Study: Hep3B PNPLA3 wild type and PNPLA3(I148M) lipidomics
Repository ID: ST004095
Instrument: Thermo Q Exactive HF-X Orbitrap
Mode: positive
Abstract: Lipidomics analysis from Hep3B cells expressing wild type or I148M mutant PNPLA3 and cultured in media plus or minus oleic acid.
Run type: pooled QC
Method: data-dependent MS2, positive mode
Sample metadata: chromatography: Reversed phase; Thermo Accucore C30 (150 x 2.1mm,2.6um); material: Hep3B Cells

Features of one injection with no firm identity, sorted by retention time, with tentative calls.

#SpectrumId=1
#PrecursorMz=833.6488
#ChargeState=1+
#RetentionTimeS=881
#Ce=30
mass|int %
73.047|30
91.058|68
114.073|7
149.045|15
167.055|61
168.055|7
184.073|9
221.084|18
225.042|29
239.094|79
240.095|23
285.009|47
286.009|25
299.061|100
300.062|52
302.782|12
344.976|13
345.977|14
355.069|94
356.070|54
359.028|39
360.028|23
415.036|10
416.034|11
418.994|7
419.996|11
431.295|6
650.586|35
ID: The ion is C47H91N2NaO6P+. Another ion of the same compound would help confirm this. The spectrum may be mixed.

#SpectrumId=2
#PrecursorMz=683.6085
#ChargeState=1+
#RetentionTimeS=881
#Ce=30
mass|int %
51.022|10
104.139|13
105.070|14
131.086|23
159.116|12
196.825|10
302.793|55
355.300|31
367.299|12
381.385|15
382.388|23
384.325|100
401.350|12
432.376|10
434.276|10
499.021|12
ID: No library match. Formula: undetermined.

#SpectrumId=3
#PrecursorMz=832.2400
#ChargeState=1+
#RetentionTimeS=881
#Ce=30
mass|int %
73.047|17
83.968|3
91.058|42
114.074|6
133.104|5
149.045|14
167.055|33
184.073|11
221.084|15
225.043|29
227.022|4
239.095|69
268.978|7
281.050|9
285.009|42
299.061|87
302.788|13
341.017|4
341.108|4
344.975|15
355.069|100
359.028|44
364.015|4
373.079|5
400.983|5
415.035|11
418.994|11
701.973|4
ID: Reads as siloxane background ion. (p = 0.95)

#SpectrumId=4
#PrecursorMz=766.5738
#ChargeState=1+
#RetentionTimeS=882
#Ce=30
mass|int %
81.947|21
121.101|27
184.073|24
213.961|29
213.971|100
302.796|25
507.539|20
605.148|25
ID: Tentative composition C44H81NO7P+. Much of the strong signal is not assigned to this ion.

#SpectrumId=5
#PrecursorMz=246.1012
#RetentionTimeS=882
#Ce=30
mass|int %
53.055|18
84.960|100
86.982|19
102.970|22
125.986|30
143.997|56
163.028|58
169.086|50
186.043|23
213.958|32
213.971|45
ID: Probably not a sample metabolite as such: calcium adduct ion, CaC9H20NO4+. (p = 0.51) The spectrum may be mixed.

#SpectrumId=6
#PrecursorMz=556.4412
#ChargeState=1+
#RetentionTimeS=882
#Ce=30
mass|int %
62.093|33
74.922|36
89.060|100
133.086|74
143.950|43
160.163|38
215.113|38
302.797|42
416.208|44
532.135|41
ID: C28H62NO9+; most likely C28H58O9 as [M+NH4]+. No structure assigned. Much of the strong signal is not assigned to this ion.

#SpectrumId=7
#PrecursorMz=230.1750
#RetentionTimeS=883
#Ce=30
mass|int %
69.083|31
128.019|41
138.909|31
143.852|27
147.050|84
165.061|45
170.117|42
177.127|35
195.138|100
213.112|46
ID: Tentative composition C12H24NO3+. Much of the strong signal is not assigned to this ion.

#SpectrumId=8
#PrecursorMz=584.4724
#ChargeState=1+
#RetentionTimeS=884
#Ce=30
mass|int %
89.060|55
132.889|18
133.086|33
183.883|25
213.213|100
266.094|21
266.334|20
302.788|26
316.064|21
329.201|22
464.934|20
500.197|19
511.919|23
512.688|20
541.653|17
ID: C30H66NO9+; most likely C30H62O9 as [M+NH4]+. No structure assigned. Much of the strong signal is not assigned to this ion.

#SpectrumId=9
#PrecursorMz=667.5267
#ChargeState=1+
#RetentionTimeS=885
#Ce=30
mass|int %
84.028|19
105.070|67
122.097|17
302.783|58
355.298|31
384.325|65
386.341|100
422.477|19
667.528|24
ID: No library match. Ranked ion formulas (unconfirmed): C41H72NaO5+ 0.15. The spectrum may be mixed.

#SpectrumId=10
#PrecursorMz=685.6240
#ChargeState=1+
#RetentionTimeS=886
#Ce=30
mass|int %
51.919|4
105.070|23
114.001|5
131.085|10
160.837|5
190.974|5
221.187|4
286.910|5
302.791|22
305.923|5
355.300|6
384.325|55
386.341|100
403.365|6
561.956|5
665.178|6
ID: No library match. Ranked ion formulas (unconfirmed): C42H86O4P+ 0.18.

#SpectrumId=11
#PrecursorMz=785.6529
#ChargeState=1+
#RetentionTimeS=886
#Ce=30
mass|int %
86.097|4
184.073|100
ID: Likely the lipid SM 40:2;O2 (C45H89N2O6P, [M+H]+). (p = 0.86).
Peak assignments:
184.073 = C5H15NO4P+
86.097 = C5H12N+

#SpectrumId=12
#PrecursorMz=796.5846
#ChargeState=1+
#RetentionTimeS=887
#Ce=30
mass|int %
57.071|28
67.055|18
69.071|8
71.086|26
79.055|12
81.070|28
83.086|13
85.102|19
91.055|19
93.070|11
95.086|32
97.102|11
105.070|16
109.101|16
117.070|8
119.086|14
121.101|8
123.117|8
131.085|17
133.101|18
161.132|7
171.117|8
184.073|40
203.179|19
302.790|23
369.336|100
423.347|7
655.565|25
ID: The ion is C45H83NO8P+. (p = 1.00).
Peak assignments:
655.565 = C43H75O4+
423.347 = C26H47O4+
203.179 = C15H23+
184.073 = C5H15NO4P+
171.117 = C13H15+
161.132 = C12H17+
133.101 = C10H13+
131.085 = C10H11+
123.117 = C9H15+
121.101 = C9H13+
119.086 = C9H11+
117.070 = C9H9+
109.101 = C8H13+
105.070 = C8H9+
97.102 = C7H13+
95.086 = C7H11+
93.070 = C7H9+
91.055 = C7H7+
85.102 = C6H13+
83.086 = C6H11+
81.070 = C6H9+
79.055 = C6H7+
71.086 = C5H11+
69.071 = C5H9+
67.055 = C5H7+
57.071 = C4H9+

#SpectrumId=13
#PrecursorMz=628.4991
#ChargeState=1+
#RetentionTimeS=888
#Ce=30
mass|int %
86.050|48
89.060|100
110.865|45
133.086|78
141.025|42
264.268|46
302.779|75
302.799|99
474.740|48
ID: Tentative composition C32H70NO10+. Much of the strong signal is not assigned to this ion.

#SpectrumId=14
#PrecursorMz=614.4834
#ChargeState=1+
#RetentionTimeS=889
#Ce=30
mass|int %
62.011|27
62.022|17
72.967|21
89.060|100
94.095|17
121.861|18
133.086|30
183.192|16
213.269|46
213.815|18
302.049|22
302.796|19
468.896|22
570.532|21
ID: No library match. Formula: undetermined.

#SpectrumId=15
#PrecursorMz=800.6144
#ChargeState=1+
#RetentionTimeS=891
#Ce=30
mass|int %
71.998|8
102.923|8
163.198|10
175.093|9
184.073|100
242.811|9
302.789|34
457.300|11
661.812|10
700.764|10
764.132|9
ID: Tentative composition C45H87NO8P+. Class: Glycerophospholipids. (p = 0.75).
Peak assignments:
184.073 = C5H15NO4P+

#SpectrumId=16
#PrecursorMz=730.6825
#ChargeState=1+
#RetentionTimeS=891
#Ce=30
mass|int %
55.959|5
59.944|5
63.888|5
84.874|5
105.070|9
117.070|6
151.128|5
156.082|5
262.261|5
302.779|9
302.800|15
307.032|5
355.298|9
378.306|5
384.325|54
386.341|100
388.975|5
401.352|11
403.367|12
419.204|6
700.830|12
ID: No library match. Ranked ion formulas (unconfirmed): C44H93NO4P+ 0.46.

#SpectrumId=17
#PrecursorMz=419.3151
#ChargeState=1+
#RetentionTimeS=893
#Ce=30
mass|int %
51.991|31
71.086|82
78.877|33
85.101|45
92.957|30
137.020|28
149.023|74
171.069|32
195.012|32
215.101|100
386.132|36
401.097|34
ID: C26H43O4+; most likely C26H42O4 as [M+H]+. No structure assigned. Much of the strong signal is not assigned to this ion.

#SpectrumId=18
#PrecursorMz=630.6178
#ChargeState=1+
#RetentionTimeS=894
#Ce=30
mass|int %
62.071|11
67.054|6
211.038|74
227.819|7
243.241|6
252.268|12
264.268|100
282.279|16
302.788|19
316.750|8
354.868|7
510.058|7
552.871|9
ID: The ion is C42H80NO2+.

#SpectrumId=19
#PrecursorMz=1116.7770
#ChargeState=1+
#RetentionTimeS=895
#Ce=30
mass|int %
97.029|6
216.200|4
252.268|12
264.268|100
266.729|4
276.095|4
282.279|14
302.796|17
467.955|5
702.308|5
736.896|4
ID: Tentative composition C60H110NO17+.
